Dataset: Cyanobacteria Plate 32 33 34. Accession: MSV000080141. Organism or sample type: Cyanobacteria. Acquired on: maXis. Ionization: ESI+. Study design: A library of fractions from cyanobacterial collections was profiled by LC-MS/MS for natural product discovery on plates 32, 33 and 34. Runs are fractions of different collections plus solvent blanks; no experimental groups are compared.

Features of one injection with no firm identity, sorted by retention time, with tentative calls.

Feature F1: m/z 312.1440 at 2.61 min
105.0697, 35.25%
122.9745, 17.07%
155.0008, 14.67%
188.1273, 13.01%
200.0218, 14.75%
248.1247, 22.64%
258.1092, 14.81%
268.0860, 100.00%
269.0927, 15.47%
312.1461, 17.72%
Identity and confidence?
Fragments with one fitting formula: 105.0697 C8H9+.

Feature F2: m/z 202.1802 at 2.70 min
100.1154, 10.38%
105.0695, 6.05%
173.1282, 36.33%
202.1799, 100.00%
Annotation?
Best ion formula, uncertain: C11H24NO2+.

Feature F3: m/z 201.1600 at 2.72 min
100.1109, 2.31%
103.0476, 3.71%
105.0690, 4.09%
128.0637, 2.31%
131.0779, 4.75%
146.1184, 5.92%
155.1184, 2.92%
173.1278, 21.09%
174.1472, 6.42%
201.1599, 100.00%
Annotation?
Losses from the precursor: C2H4 to 173.1278, C2H6O to 155.1184. Fragments with one fitting formula: 155.1184 C8H15N2O+, 146.1184 C7H16NO2+.

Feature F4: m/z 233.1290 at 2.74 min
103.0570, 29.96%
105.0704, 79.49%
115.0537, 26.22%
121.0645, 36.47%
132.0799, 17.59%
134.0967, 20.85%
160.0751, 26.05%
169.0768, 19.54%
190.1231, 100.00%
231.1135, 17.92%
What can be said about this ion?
Best ion formula, uncertain: C13H17N2O2+. Confidence 0.77.
Annotated peaks: 190.1231 C12H16NO+ loss of HNCO; 169.0768 C11H9N2+ loss of C2H8O2; 160.0751 C10H10NO+ loss of C3H7NO; 134.0967 C9H12N+ loss of C4H5NO2; 132.0799 C9H10N+; 121.0645 C8H9O+; 115.0537 C9H7+; 105.0704 C8H9+

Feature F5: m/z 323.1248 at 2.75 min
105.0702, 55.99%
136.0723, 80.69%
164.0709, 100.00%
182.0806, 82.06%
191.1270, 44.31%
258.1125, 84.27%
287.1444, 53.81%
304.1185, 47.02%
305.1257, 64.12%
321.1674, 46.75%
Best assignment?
Fragments with one fitting formula: 105.0702 C8H9+.

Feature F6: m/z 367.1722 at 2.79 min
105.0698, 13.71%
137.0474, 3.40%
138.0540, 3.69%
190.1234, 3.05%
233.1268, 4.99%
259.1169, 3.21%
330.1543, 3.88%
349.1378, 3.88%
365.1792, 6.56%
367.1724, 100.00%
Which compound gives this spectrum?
Fragments with one fitting formula: 105.0698 C8H9+.

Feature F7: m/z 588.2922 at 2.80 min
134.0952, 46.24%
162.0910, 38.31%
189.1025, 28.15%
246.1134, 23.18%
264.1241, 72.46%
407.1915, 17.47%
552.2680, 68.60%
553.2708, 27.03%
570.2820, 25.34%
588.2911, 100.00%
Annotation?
Losses from the precursor: H2O to 570.2820, 2 H2O to 552.2680.

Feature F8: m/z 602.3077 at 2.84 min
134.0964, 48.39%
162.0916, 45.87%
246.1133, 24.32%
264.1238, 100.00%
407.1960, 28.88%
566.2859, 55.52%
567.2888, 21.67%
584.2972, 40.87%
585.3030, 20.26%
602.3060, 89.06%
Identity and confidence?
Losses from the precursor: H2O to 584.2972, 2 H2O to 566.2859. Fragments with one fitting formula: 134.0964 C9H12N+.
